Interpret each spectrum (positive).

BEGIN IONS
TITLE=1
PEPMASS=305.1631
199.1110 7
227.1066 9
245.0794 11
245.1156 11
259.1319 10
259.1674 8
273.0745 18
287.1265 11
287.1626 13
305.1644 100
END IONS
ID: Best ion formula, uncertain: C20H21N2O+. This ion alone may not settle the call. RT 6.7 min.

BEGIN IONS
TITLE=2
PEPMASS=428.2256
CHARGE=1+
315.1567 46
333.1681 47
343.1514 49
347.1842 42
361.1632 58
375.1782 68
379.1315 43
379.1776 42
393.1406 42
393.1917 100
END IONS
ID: Likely formula C21H30O8 ([M+NH4]+, ion C21H34NO8+). RT 6.8 min.
Peak assignments: 315.1567: C19H23O4+; 333.1681: C19H25O5+ loss of C2H9NO3; 347.1842: C20H27O5+ loss of CH7NO3; 361.1632: C20H25O6+ loss of CH9NO2; 375.1782: C21H27O6+ loss of 2 H2O + NH3

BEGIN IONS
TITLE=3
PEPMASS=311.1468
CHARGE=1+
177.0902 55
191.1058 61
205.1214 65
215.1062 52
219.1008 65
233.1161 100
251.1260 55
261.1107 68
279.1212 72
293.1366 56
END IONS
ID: Best ion formula, uncertain: C16H23O6+. RT 6.8 min.
Peak assignments: 177.0902: C11H13O2+; 191.1058: C12H15O2+; 205.1214: C13H17O2+; 215.1062: C14H15O2+ loss of C2H8O4; 219.1008: C13H15O3+ loss of C3H8O3; 233.1161: C14H17O3+ loss of C2H6O3; 251.1260: C14H19O4+ loss of C2H4O2; 261.1107: C15H17O4+ loss of CH6O2; 279.1212: C15H19O5+ loss of CH4O; 293.1366: C16H21O5+ loss of H2O

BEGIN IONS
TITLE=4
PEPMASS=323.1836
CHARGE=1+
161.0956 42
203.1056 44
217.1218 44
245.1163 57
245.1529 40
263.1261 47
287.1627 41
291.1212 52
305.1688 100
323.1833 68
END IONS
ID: Best ion formula, uncertain: C18H27O5+. RT 7.0 min.
Peak assignments: 161.0956: C11H13O+; 203.1056: C13H15O2+; 217.1218: C14H17O2+; 245.1163: C15H17O3+ loss of C3H10O2; 245.1529: C16H21O2+ loss of C2H6O3; 263.1261: C15H19O4+ loss of C3H8O; 287.1627: C18H23O3+ loss of 2 H2O; 323.1833: C18H27O5+ precursor

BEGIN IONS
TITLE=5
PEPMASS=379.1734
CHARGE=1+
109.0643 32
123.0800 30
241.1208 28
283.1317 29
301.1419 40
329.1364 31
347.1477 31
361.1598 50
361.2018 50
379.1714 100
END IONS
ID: Likely formula C20H26O7 ([M+H]+, ion C20H27O7+). RT 7.0 min.
Peak assignments: 109.0643: C7H9O+; 123.0800: C8H11O+; 241.1208: C16H17O2+; 283.1317: C18H19O3+ loss of C2H8O4; 301.1419: C18H21O4+ loss of C2H6O3; 329.1364: C19H21O5+ loss of CH6O2; 347.1477: C19H23O6+ loss of CH4O; 379.1714: C20H27O7+ precursor

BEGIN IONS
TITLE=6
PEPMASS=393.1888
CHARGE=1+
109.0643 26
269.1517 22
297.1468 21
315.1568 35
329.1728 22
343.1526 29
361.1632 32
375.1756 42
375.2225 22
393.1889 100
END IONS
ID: Likely formula C21H28O7 ([M+H]+, ion C21H29O7+). RT 7.0 min.
Peak assignments: 109.0643: C7H9O+; 269.1517: C18H21O2+; 297.1468: C19H21O3+ loss of C2H8O4; 315.1568: C19H23O4+ loss of C2H6O3; 329.1728: C20H25O4+ loss of CH2O2 + H2O; 343.1526: C20H23O5+ loss of CH6O2; 361.1632: C20H25O6+ loss of CH4O; 393.1889: C21H29O7+ precursor

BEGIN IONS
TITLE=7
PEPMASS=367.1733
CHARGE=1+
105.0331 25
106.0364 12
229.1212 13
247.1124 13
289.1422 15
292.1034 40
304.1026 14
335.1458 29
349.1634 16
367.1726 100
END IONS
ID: Best ion formula, uncertain: C19H27O7+. RT 7.2 min.
Peak assignments: 105.0331: C7H5O+; 229.1212: C15H17O2+; 289.1422: C17H21O4+ loss of C2H6O3; 349.1634: C19H25O6+ loss of H2O; 367.1726: C19H27O7+ precursor

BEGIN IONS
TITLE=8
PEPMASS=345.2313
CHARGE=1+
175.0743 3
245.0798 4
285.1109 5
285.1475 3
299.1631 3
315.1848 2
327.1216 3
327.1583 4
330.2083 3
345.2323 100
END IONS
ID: No confident match or formula. RT 7.3 min.

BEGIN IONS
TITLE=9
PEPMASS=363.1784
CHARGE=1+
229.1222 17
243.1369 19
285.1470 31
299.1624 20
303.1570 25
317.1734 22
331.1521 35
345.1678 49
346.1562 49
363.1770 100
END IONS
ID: Likely formula C20H26O6 ([M+H]+, ion C20H27O6+). RT 7.5 min.
Candidates for C20H26O6 [M+H]+, with the chance of each: COC1=C(C)C2CC(=O)OC3CC4CCC(O)C(=O)C4(C)C(C1=O)C32C, p=8%; Norcembrene 5, C=C(C)C1CC=C(C(=O)OC)CC(=O)CC2(C)CC(=O)C(CC(=O)C1)O2, p=4%; none of these, p=88%
Peak assignments: 229.1222: C15H17O2+; 243.1369: C16H19O2+; 285.1470: C18H21O3+ loss of C2H6O3; 299.1624: C19H23O3+ loss of CH2O2 + H2O; 303.1570: C18H23O4+ loss of C2H4O2; 317.1734: C19H25O4+ loss of CH2O2; 331.1521: C19H23O5+ loss of CH4O; 345.1678: C20H25O5+ loss of H2O; 363.1770: C20H27O6+ precursor

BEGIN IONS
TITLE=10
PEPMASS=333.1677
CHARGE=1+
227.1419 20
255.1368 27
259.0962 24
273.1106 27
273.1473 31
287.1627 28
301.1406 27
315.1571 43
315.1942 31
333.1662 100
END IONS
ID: Losses from the precursor: H2O to 315.1571, CH4O to 301.1406, CH2O2 to 287.1627, C2H4O2 to 273.1473. RT 7.6 min.

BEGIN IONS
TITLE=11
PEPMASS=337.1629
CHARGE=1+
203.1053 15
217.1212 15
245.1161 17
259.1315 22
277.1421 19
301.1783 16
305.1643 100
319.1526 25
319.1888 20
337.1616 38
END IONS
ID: Likely formula C18H24O6 ([M+H]+, ion C18H25O6+). RT 7.7 min.
Candidates for C18H24O6 [M+H]+, with the chance of each: COC(=O)C12CC3(C)CC(C=C(C)C(=O)O)(CC(C(=O)O)(C3)C1)C2, p=18%; COC1OC(=O)C=C2C3(C)CCCC(C)(C(C)=O)C3C(O)C3OC213, p=4%; none of these, p=78%
Peak assignments: 203.1053: C13H15O2+; 217.1212: C14H17O2+; 245.1161: C15H17O3+ loss of C3H8O3; 259.1315: C16H19O3+ loss of C2H6O3; 277.1421: C16H21O4+ loss of C2H4O2; 319.1526: C18H23O5+ loss of H2O; 337.1616: C18H25O6+ precursor

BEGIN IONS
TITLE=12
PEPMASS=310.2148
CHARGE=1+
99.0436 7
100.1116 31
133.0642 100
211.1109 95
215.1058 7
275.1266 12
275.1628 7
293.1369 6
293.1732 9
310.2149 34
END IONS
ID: Formula candidates: C21H28NO+, score 0.53. The first would be C21H27NO as [M+H]+. Under C21H28NO+: fragment formulas: 211.1109 C15H15O+, 133.0642 C9H9O+, 100.1116 C6H14N+. RT 7.9 min.

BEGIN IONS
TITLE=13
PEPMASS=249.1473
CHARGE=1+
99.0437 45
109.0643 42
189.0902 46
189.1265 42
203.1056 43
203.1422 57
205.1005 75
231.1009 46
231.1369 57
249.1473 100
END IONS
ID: Ion formula C15H21O3+; adduct and structure open. RT 7.9 min.
Peak assignments: 99.0437: C5H7O2+; 109.0643: C7H9O+; 189.0902: C12H13O2+ loss of C3H8O; 189.1265: C13H17O+ loss of C2H4O2; 203.1056: C13H15O2+ loss of C2H6O; 203.1422: C14H19O+ loss of CH2O2; 231.1369: C15H19O2+ loss of H2O; 249.1473: C15H21O3+ precursor

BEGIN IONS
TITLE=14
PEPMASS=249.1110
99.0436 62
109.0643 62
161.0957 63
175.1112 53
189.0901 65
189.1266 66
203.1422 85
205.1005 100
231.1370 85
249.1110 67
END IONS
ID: Best ion formula, uncertain: C14H17O4+. RT 7.9 min.
Peak assignments: 99.0436: C5H7O2+; 109.0643: C7H9O+; 161.0957: C11H13O+ loss of C3H4O3; 175.1112: C12H15O+ loss of C2H2O3; 189.0901: C12H13O2+ loss of C2H4O2; 249.1110: C14H17O4+ precursor

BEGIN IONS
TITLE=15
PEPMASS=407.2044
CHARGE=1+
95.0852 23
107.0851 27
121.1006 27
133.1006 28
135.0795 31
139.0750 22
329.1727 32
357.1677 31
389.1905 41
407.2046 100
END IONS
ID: Likely formula C22H30O7 ([M+H]+, ion C22H31O7+). RT 8.0 min.
Peak assignments: 95.0852: C7H11+; 107.0851: C8H11+; 121.1006: C9H13+; 133.1006: C10H13+; 135.0795: C9H11O+; 139.0750: C8H11O2+; 329.1727: C20H25O4+ loss of C2H6O3; 357.1677: C21H25O5+ loss of CH6O2; 407.2046: C22H31O7+ precursor

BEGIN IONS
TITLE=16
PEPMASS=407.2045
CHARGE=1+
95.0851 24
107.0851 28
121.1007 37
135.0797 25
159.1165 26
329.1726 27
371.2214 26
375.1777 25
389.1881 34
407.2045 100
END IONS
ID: Likely formula C22H30O7 ([M+H]+, ion C22H31O7+). RT 8.3 min.
Peak assignments: 95.0851: C7H11+; 107.0851: C8H11+; 121.1007: C9H13+; 135.0797: C9H11O+; 159.1165: C12H15+; 329.1726: C20H25O4+ loss of C2H6O3; 375.1777: C21H27O6+ loss of CH4O; 407.2045: C22H31O7+ precursor

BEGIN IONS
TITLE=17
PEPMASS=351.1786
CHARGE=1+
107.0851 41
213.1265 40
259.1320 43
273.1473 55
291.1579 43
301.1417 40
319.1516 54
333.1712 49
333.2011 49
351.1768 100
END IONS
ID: Likely formula C19H26O6 ([M+H]+, ion C19H27O6+). RT 8.3 min.
Peak assignments: 107.0851: C8H11+; 213.1265: C15H17O+; 259.1320: C16H19O3+ loss of C3H8O3; 273.1473: C17H21O3+ loss of C2H6O3; 291.1579: C17H23O4+ loss of C2H4O2; 301.1417: C18H21O4+ loss of CH6O2; 351.1768: C19H27O6+ precursor

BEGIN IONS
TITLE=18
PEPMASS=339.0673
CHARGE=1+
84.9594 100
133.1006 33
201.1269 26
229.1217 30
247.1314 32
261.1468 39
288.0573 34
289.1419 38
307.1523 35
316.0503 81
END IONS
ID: Low-mass fragments fit 133.1006 C10H13+. RT 8.4 min.

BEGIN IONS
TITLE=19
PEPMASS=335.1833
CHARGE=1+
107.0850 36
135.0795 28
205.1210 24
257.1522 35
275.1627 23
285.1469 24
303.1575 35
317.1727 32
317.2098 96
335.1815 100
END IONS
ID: Losses from the precursor: H2O to 317.1727, CH4O to 303.1575, C2H4O2 to 275.1627. Low-mass fragments fit 135.0795 C9H11O+, 107.0850 C8H11+. RT 8.6 min.

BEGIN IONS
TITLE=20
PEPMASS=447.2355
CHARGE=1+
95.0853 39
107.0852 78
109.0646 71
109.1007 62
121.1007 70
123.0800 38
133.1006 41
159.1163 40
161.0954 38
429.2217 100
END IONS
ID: Ion formula C25H35O7+; adduct and structure open. RT 8.6 min.
Candidates for C25H34O7 [M+H]+, with the chance of each: Atranone B, COC1=C(C(C)C)C2CC=C(C)C3OC(C)(O)C4C(=O)OC(=C(C)CCC2(C)OC1=O)C34, p=8%; C=C1C2CCC3(C)C(C(C)=O)OC(=O)CC13OC1CC(=O)C(C)(C)C(CC(=O)OC)C12C, p=4%; none of these, p=88%
Peak assignments: 95.0853: C7H11+; 107.0852: C8H11+; 109.0646: C7H9O+; 109.1007: C8H13+; 121.1007: C9H13+; 123.0800: C8H11O+; 133.1006: C10H13+; 159.1163: C12H15+; 161.0954: C11H13O+

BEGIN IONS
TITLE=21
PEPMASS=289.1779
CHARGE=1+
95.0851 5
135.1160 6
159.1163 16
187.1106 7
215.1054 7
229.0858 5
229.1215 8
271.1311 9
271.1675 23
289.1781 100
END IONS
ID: Best ion formula, uncertain: C18H25O3+. RT 8.7 min.
Peak assignments: 95.0851: C7H11+; 135.1160: C10H15+; 159.1163: C12H15+; 187.1106: C13H15O+; 215.1054: C14H15O2+ loss of C4H10O; 229.1215: C15H17O2+ loss of C3H8O; 271.1675: C18H23O2+ loss of H2O; 289.1781: C18H25O3+ precursor

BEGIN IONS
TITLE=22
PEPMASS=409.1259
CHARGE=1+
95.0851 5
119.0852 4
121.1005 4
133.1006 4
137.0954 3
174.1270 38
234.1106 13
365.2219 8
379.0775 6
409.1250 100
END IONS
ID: Low-mass fragments fit 174.1270 C12H16N+, 137.0954 C9H13O+, 133.1006 C10H13+, 121.1005 C9H13+, 119.0852 C9H11+, 95.0851 C7H11+. RT 8.8 min.

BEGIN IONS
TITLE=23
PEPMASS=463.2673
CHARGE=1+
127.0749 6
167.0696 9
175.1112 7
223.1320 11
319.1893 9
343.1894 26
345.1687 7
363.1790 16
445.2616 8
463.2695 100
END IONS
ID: Low-mass fragments fit 127.0749 C7H11O2+. RT 9.0 min.

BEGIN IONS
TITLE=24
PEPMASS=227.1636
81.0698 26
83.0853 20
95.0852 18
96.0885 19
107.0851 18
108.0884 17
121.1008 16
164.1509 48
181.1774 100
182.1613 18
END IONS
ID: Likely formula C13H22O3 ([M+H]+, ion C13H23O3+). RT 9.1 min.

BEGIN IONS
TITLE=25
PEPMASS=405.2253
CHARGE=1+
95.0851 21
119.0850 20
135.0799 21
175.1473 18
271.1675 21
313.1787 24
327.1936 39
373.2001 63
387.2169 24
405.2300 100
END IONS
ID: Losses from the precursor: CH4O to 373.2001. Low-mass fragments fit 135.0799 C9H11O+, 119.0850 C9H11+, 95.0851 C7H11+. RT 9.1 min.

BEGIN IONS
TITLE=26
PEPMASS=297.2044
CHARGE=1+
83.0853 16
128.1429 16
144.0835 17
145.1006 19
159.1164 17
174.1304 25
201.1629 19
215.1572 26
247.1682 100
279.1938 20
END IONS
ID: Likely formula C17H28O4 ([M+H]+, ion C17H29O4+). RT 9.1 min.
Peak assignments: 83.0853: C6H11+; 145.1006: C11H13+; 159.1164: C12H15+; 201.1629: C15H21+ loss of C2H8O4; 247.1682: C16H23O2+ loss of CH6O2; 279.1938: C17H27O3+ loss of H2O

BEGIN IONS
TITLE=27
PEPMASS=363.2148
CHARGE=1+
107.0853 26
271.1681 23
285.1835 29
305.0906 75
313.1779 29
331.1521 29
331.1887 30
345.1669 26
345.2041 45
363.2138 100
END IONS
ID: Likely formula C21H30O5 ([M+H]+, ion C21H31O5+). RT 9.2 min.
Candidates for C21H30O5 [M+H]+, with the chance of each: ludongnin G, COC1OCC2(C)CCCC3(COC(=O)C45CC(CCC43)C(C)C5=O)C12, p=7%; C=C1C2CCC3C(C2)(C(=O)OC2CCC(C)(C)C4C(OC)OCC243)C1O, p=6%; COC1C=C(CCC2(C)C(C)CCC3(C)C(C(=O)O)=CCCC32)C(=O)O1, p=4%; COC1CC2C3(C)CCC(OC3=O)C2(C)C23CCC(C(C)C)(C=C12)OO3, p=3%; none of these, p=80%
Peak assignments: 107.0853: C8H11+; 271.1681: C18H23O2+ loss of C3H8O3; 285.1835: C19H25O2+ loss of C2H6O3; 313.1779: C20H25O3+ loss of CH6O2; 331.1887: C20H27O4+ loss of CH4O; 345.2041: C21H29O4+ loss of H2O; 363.2138: C21H31O5+ precursor

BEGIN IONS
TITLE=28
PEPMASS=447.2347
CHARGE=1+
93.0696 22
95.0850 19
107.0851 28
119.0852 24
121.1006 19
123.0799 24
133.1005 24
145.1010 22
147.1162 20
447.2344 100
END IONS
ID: Best ion formula, uncertain: C25H35O7+. RT 9.3 min.
Peak assignments: 93.0696: C7H9+; 95.0850: C7H11+; 107.0851: C8H11+; 119.0852: C9H11+; 121.1006: C9H13+; 123.0799: C8H11O+; 133.1005: C10H13+; 145.1010: C11H13+; 147.1162: C11H15+; 447.2344: C25H35O7+ precursor

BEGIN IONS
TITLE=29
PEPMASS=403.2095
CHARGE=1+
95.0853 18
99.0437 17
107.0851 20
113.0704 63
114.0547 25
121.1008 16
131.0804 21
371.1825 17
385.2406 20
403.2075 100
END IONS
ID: Ion formula C23H31O6+; adduct and structure open. RT 9.4 min.
Peak assignments: 95.0853: C7H11+; 99.0437: C5H7O2+; 107.0851: C8H11+; 121.1008: C9H13+; 371.1825: C22H27O5+ loss of CH4O; 403.2075: C23H31O6+ precursor

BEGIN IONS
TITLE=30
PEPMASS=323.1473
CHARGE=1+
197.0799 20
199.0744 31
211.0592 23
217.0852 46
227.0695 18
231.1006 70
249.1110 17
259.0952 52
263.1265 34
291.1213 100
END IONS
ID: [M+H]+ of C17H22O6; a weak lead is COC(=O)CCC(C)=CCC1=C(C)C(=O)C(OC)=C(OC)C1=O or something close to it. RT 9.5 min.
Candidates for C17H22O6 [M+H]+, with the chance of each: COC(=O)CCC(C)=CCC1=C(C)C(=O)C(OC)=C(OC)C1=O, p=35%; COC(=O)C1CCC(C2=C(C)C(=O)C(OC)=C(OC)C2=O)CC1, p=3%; none of these, p=62%
Peak assignments: 197.0799: C10H13O4+; 211.0592: C10H11O5+; 217.0852: C13H13O3+; 227.0695: C14H11O3+ loss of C3H12O3; 231.1006: C14H15O3+ loss of C3H8O3; 249.1110: C14H17O4+ loss of C3H6O2; 259.0952: C15H15O4+ loss of C2H8O2; 263.1265: C15H19O4+ loss of C2H4O2; 291.1213: C16H19O5+ loss of CH4O

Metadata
Source given for the study: environmental samples
Acquired on: Q Exactive
Extract: solid phase extraction (PPL), methanol
Material: soil dissolved organic matter
Method: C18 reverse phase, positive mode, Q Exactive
Project: Soil DOM
Keywords: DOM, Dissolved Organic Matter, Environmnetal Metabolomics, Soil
